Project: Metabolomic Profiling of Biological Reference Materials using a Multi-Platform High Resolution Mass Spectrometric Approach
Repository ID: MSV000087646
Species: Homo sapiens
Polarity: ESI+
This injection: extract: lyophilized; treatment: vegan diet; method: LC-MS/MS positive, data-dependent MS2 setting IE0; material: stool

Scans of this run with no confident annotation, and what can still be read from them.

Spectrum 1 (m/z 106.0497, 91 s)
58.065 ... 2; 60.045 ... 100 "C2H6NO+ loss of CH2O2"; 60.081 ... 9; 61.084 ... 2; 62.088 ... 2; 70.029 ... 2; 70.065 ... 13; 71.049 ... 7; 88.039 ... 16 "C3H6NO2+ loss of H2O"; 88.076 ... 21; 91.054 ... 1; 92.017 ... 1; 106.050 ... 5 "precursor"
Annotation: [M+H]+ of C3H7NO3; best candidate, uncertain: SERINE, NC(CO)C(=O)O. Class: Carboxylic acids and derivatives. Confidence 0.68.
Chance of each structure for C3H7NO3 [M+H]+: 68% SERINE, NC(CO)C(=O)O; 32% none of these

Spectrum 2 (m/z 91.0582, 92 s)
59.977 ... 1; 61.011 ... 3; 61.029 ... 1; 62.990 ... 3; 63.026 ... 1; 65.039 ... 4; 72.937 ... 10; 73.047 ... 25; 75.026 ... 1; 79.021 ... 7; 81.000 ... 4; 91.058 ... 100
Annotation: Mass differences fit H2O to 73.047. Formula: undetermined. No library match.

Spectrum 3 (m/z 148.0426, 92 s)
56.050 ... 3; 60.045 ... 1; 65.006 ... 1; 68.050 ... 2; 70.065 ... 5 "C4H8N+ loss of CH2O2S"; 74.006 ... 63 "C2H4NS+ loss of C3H6O2"; 82.065 ... 2; 84.044 ... 61 "C4H6NO+ loss of CH4OS"; 84.081 ... 2; 85.028 ... 1; 85.048 ... 8; 86.060 ... 6 "C4H8NO+ loss of CH2OS"; 94.065 ... 3; 97.008 ... 1; 100.076 ... 1; 102.001 ... 20 "C3H4NOS+ loss of C2H6O"; 102.055 ... 23 "C4H8NO2+ loss of CH2S"; 104.071 ... 5 "C4H10NO2+ loss of CS"; 112.076 ... 8; 120.011 ... 85 "C3H6NO2S+ loss of C2H4"; 130.050 ... 24; 130.086 ... 16; 131.053 ... 12; 148.043 ... 100 "precursor"
Annotation: Tentative composition C5H10NO2S+. Confidence 0.83.

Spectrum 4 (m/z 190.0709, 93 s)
60.045 ... 3; 68.050 ... 2; 72.044 ... 3; 74.060 ... 4; 76.039 ... 12 "C2H6NO2+"; 81.033 ... 4; 84.044 ... 8 "C4H6NO+"; 85.028 ... 5 "C4H5O2+"; 86.024 ... 3; 88.039 ... 20 "C3H6NO2+"; 97.028 ... 2; 98.060 ... 3; 102.055 ... 3; 108.044 ... 16 "C6H6NO+ loss of CH6O4"; 115.039 ... 5 "C5H7O3+ loss of C2H5NO2"; 118.050 ... 2; 126.055 ... 26 "C6H8NO2+ loss of CH2O2 + H2O"; 130.050 ... 10 "C5H8NO3+ loss of C2H4O2"; 131.058 ... 2; 142.086 ... 4; 144.065 ... 24 "C6H10NO3+ loss of CH2O2"; 154.050 ... 16 "C7H8NO3+ loss of 2 H2O"; 154.086 ... 7; 160.097 ... 4; 162.076 ... 4; 172.060 ... 100 "C7H10NO4+ loss of H2O"; 172.096 ... 23; 190.071 ... 36 "precursor"
Annotation: Likely formula C7H11NO5 ([M+H]+, ion C7H12NO5+). Confidence 0.82.

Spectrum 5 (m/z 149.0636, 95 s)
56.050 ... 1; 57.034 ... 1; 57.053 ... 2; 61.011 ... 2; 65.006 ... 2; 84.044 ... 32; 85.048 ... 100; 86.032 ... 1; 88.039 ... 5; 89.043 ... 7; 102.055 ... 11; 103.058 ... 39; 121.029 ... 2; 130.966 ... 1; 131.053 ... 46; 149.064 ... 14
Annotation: The ion is C5H10NO4+. What was isolated is the M+1 isotope of that ion.

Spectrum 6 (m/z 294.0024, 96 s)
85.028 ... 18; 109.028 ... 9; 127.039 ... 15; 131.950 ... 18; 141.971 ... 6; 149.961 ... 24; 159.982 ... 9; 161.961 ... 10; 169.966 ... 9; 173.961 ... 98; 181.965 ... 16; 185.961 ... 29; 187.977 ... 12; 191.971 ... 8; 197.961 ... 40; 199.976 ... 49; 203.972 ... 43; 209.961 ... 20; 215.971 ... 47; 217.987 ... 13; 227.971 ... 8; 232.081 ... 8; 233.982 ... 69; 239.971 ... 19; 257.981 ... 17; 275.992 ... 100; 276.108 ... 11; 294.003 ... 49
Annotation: Reads as inorganic or metal-containing ion. Confidence 0.80.

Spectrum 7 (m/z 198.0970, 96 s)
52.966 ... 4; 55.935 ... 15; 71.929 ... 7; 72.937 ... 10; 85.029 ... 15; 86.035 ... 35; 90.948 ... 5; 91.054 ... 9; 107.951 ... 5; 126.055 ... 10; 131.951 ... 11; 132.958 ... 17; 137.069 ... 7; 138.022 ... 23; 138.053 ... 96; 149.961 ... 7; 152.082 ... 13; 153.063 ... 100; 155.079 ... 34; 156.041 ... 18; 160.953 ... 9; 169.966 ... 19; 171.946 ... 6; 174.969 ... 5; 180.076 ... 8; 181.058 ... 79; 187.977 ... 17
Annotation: The ion is C6H16NO6+. Another ion of the same compound would help confirm this.

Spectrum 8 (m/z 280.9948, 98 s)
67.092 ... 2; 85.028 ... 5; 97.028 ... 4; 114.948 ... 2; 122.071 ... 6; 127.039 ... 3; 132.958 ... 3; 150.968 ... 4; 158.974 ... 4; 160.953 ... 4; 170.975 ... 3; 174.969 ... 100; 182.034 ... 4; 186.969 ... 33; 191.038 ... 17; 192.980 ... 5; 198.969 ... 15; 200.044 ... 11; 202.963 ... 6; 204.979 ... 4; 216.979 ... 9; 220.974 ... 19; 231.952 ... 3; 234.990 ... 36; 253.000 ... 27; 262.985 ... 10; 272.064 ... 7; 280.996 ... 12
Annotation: Reads as inorganic or metal-containing ion. This scan alone may not settle the call. Confidence 0.78.

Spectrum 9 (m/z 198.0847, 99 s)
55.935 ... 4; 85.028 ... 9 "C4H5O2+"; 86.035 ... 8; 91.054 ... 4; 125.071 ... 2 "C6H9N2O+ loss of H4NNaO2"; 126.055 ... 4 "C6H8NO2+ loss of H5N2NaO"; 132.959 ... 2; 138.022 ... 11; 138.053 ... 32 "C5H9NNaO2+ loss of CH4N2O"; 152.082 ... 2; 153.063 ... 40 "C5H10N2NaO2+ loss of CH3NO"; 155.079 ... 13 "C5H12N2NaO2+ loss of HNCO"; 156.040 ... 2; 181.058 ... 27 "C6H10N2NaO3+ loss of NH3"; 187.977 ... 2; 198.086 ... 100 "precursor"
Annotation: Likely Citrulline, NC(=O)NCCCC(N)C(=O)O (C6H13N3O3, [M+Na]+). Class: Carboxylic acids and derivatives. Confidence 0.85.
Chance of each structure for C6H13N3O3 [M+Na]+: 85% Citrulline, NC(=O)NCCCC(N)C(=O)O; 15% none of these

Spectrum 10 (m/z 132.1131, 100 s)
55.018 ... 3; 55.055 ... 7 "C4H7+ loss of CH7N3O"; 55.935 ... 1; 58.065 ... 2; 60.044 ... 1; 60.081 ... 15 "C3H10N+ loss of C2H4N2O"; 68.049 ... 2; 70.065 ... 2; 72.044 ... 4; 72.081 ... 43 "C4H10N+ loss of CH4N2O"; 72.937 ... 19; 73.028 ... 40; 74.023 ... 1; 85.028 ... 1; 86.060 ... 24 "C4H8NO+ loss of CH6N2"; 86.096 ... 7; 89.107 ... 3; 90.903 ... 2; 90.948 ... 15; 96.081 ... 2; 98.060 ... 73; 99.003 ... 2; 108.958 ... 3; 113.964 ... 13; 114.055 ... 14; 114.091 ... 4; 115.087 ... 100 "C5H11N2O+ loss of NH3"; 122.019 ... 5
Annotation: [M+H]+ of C5H13N3O; best candidate, uncertain: N-carbamoylputrescine, NCCCCNC(N)=O. Class: Carboximidic acids and derivatives. Confidence 0.53.
Chance of each structure for C5H13N3O [M+H]+: 53% N-carbamoylputrescine, NCCCCNC(N)=O; 47% none of these

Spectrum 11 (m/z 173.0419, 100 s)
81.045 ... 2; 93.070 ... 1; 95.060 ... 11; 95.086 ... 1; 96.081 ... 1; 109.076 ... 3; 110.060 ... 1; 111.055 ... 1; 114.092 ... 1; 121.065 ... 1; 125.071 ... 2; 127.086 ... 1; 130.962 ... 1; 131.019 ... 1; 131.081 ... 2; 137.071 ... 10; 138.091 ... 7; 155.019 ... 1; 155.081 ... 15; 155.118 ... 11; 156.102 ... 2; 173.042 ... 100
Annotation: Tentative composition C5H10NaO5+. Another ion of the same compound would help confirm this.

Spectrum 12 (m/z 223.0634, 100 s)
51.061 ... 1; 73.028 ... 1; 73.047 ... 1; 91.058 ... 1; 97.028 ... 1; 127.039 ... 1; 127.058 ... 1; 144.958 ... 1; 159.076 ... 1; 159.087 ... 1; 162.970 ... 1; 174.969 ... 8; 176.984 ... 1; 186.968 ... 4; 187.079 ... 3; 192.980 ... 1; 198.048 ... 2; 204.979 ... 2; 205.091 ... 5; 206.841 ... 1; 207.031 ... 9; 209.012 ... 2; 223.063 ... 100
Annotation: Reads as siloxane background ion. This scan alone may not settle the call. Confidence 0.93.

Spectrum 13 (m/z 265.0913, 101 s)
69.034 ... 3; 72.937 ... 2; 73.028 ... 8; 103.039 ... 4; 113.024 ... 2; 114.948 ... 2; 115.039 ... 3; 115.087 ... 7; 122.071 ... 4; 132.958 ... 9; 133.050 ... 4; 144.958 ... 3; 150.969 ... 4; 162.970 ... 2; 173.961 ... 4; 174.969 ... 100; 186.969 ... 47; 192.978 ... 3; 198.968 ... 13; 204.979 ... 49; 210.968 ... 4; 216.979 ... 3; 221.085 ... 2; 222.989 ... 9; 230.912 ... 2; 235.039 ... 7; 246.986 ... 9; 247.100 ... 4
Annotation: The ion is C10H17O8+. Another ion of the same compound would help confirm this. Much of the strong signal is not assigned to this ion.

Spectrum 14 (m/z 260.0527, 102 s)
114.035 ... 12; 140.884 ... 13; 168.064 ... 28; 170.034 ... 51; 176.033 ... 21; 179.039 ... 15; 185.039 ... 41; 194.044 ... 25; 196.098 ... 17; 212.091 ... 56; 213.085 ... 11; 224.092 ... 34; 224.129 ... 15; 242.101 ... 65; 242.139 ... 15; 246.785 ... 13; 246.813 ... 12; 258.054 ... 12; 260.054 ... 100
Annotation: The ion is C8H15KNO6+. Another ion of the same compound would help confirm this.

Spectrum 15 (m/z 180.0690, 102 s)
70.065 ... 11 "C4H8N+"; 88.039 ... 100 "C3H6NO2+ loss of C3H8OS"; 116.071 ... 14 "C5H10NO2+ loss of CH4OS"; 117.055 ... 1; 149.027 ... 5 "C5H9O3S+ loss of CH5N"; 180.069 ... 14 "precursor"
Annotation: Likely 2-(methylamino)-4-methylsulfinylbutanoic acid, CNC(CC[S+](C)[O-])C(=O)O (C6H13NO3S, [M+H]+). Class: Carboxylic acids and derivatives. Confidence 0.74.
Chance of each structure for C6H13NO3S [M+H]+: 74% 2-(methylamino)-4-methylsulfinylbutanoic acid, CNC(CC[S+](C)[O-])C(=O)O; 26% none of these

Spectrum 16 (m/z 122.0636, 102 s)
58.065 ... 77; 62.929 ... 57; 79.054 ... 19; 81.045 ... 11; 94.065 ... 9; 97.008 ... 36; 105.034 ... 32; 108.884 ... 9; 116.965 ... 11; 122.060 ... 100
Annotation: Fragments with one fitting formula: 58.065 C3H8N+. Formula: undetermined. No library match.

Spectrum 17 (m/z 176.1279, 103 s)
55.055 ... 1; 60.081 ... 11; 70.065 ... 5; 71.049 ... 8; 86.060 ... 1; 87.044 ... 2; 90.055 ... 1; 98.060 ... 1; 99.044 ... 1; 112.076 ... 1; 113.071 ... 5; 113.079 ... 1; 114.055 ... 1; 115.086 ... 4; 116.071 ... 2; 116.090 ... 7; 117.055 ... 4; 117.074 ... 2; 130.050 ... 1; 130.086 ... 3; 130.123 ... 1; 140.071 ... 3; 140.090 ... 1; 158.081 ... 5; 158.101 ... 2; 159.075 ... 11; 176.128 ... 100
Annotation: Likely formula C8H17NO3 ([M+H]+, ion C8H18NO3+).

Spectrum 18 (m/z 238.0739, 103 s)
56.050 ... 5 "C3H6N+"; 74.024 ... 10 "C2H4NO2+"; 75.026 ... 7 "C3H7S+"; 82.029 ... 7 "C4H4NO+"; 100.076 ... 5 "C5H10NO+"; 105.037 ... 8 "C4H9OS+"; 110.060 ... 18 "C6H8NO+"; 112.076 ... 17 "C6H10NO+"; 125.961 ... 9; 128.034 ... 9 "C5H6NO3+"; 128.071 ... 39 "C6H10NO2+"; 138.055 ... 6 "C7H8NO2+"; 146.045 ... 69 "C5H8NO4+ loss of C3H8OS"; 146.081 ... 6 "C6H12NO3+ loss of C2H4O2S"; 149.027 ... 30 "C5H9O3S+ loss of C3H7NO2"; 149.961 ... 10; 151.976 ... 8; 156.066 ... 100 "C7H10NO3+ loss of CH6O2S"; 163.976 ... 16; 166.053 ... 19 "C5H12NO3S+ loss of C3H4O2"; 174.076 ... 17 "C7H12NO4+ loss of CH4OS"; 177.992 ... 71; 189.992 ... 6; 202.108 ... 20; 208.003 ... 11; 220.063 ... 26 "C8H14NO4S+ loss of H2O"; 220.118 ... 43; 238.074 ... 28 "precursor"
Annotation: Tentative composition C8H16NO5S+. The call may need more than this one scan. Confidence 0.63.
Chance of each structure for C8H15NO5S [M+H]+: 11% CC(O)C(=O)NC(CCS(C)=O)C(=O)O (in silico); 89% none of these

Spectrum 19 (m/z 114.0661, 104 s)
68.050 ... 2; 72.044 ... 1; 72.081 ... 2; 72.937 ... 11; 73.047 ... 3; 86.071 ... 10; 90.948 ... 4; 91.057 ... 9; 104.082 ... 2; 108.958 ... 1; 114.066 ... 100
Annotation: The ion is C4H8N3O+. This scan alone may not settle the call.
